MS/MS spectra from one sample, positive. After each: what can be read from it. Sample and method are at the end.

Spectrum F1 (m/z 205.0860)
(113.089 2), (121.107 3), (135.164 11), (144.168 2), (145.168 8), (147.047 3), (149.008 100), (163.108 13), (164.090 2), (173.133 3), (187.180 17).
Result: Ion formula probably C12H13O3+. A better scan would help confirm this. Much of the strong signal is not assigned to this ion. Observed at 1371 s.

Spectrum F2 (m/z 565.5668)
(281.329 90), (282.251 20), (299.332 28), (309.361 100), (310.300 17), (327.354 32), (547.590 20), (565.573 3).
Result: Composition C36H73N2O2+; not identified further. A better scan would help confirm this. Much of the strong signal is not assigned to this ion. Observed at 1364 s.

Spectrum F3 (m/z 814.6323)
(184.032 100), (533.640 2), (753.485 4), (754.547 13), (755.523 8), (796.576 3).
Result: C46H89NO8P+; most likely C46H88NO8P as [M+H]+. No structure assigned. A better scan would help confirm this. Confidence 0.74. Observed at 1316 s.

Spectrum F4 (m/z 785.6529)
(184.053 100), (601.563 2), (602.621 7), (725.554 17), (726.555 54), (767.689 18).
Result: Likely the lipid SM 40:2;O2 (C45H89N2O6P, [M+H]+). A better scan would help confirm this. Confidence 0.75. Observed at 1312 s.

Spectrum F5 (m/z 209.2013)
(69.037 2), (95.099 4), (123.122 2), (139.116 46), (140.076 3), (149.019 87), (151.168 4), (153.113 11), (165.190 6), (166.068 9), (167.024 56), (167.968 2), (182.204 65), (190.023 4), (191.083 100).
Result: Composition C13H25N2+; not identified further. A better scan would help confirm this. Much of the strong signal is not assigned to this ion. Observed at 1337 s.

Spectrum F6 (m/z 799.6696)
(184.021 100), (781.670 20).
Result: Ion formula probably C46H92N2O6P+. A better scan would help confirm this. Much of the strong signal is not assigned to this ion. Observed at 1350 s.

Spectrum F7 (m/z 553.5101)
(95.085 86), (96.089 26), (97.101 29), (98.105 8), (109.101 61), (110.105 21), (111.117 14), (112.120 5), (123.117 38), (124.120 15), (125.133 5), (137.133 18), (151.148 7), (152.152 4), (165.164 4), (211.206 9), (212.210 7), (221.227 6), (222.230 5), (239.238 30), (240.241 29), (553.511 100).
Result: Ion formula probably C35H67O4+. What was isolated is the M+2 isotope of that ion. Confidence 0.54. Observed at 1387 s.

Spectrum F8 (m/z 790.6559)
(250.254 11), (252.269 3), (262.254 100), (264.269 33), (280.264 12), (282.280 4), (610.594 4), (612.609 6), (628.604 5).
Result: Tentatively the lipid HexCer 42:3;O2 (C48H89NO8, [M+H-H2O]+). Confidence 0.57. Observed at 1346 s.
Fragment ions: 250.254 C17H32N+ | 262.254 C18H32N+ | 264.269 C18H34N+ | 280.264 C18H34NO+ | 610.594 C42H76NO+ | 612.609 C42H78NO+ | 628.604 C42H78NO2+

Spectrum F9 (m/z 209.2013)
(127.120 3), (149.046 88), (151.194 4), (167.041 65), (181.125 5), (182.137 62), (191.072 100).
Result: Reads as siloxane background ion. Confidence 0.95. Observed at 1371 s.

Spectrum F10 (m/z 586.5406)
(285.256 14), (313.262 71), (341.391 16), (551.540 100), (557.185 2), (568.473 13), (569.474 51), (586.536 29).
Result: Composition C35H72NO5+; not identified further. A better scan would help confirm this. Much of the strong signal is not assigned to this ion. Observed at 1385 s.

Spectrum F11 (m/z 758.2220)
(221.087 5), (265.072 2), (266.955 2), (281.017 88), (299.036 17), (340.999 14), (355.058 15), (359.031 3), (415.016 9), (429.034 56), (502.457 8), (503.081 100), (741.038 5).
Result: Reads as siloxane background ion. A better scan would help confirm this. Confidence 0.93. Observed at 1359 s.

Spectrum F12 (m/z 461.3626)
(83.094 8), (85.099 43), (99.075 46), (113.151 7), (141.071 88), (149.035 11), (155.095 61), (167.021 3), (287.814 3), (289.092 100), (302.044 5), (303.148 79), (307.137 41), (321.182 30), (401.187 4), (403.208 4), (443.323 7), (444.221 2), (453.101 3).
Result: Composition C29H49O4+; not identified further. A better scan would help confirm this. Much of the strong signal is not assigned to this ion. Observed at 1353 s.

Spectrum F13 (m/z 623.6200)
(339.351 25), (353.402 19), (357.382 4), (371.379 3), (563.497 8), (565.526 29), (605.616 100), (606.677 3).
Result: Reads as inorganic or metal-containing ion. Confidence 0.80. Observed at 1365 s.

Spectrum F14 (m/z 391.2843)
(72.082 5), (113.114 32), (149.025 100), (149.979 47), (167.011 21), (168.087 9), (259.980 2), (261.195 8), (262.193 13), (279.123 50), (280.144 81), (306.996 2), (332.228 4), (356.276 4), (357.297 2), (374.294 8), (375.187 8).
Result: Ion formula probably C24H39O4+. Much of the strong signal is not assigned to this ion. Observed at 1342 s.

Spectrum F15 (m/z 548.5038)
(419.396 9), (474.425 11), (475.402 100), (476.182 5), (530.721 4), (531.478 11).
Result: Composition C35H66NO3+; not identified further. A better scan would help confirm this. Observed at 1394 s.

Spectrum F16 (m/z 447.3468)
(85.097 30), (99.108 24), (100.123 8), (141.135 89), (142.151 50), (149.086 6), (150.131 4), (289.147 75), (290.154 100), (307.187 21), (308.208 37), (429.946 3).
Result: Ion formula probably C28H47O4+. Much of the strong signal is not assigned to this ion. Observed at 1360 s.

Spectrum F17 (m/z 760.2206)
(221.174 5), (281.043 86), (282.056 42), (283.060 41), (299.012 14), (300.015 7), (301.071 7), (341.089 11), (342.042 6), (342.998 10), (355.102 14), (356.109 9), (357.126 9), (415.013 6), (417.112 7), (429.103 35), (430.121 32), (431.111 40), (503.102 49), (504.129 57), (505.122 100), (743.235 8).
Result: Reads as siloxane background ion. A better scan would help confirm this. Confidence 0.93. Observed at 1359 s.

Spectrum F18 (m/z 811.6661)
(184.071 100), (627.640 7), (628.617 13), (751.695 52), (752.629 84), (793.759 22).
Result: Ion formula probably C47H92N2O6P+. Observed at 1321 s.

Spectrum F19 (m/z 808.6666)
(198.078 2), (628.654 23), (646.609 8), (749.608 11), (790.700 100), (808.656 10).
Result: Composition C48H90NO8+; not identified further. A better scan would help confirm this. Much of the strong signal is not assigned to this ion. Observed at 1346 s.

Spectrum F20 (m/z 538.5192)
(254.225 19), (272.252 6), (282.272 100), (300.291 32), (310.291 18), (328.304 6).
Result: Ion formula probably C34H68NO3+. Much of the strong signal is not assigned to this ion. Observed at 1339 s.

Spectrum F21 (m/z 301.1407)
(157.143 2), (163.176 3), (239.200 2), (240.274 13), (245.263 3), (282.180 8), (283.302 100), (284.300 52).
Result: Composition C16H22NaO4+; not identified further. This ion alone may not settle the call. Observed at 1333 s.

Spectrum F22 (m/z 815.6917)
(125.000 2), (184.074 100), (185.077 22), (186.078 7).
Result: Likely the lipid SM 42:2;O2 (C47H93N2O6P, [M+H]+). What was isolated is the M+2 isotope of that ion. Confidence 0.75. Observed at 1382 s.

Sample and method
Species: Homo sapiens
Acquired on: LTQ Velos ETD
Run details: method: lipidomics LC-MS/MS positive mode; clinical group: reference population (no known metabolic disease); material: cerebrospinal fluid
Title: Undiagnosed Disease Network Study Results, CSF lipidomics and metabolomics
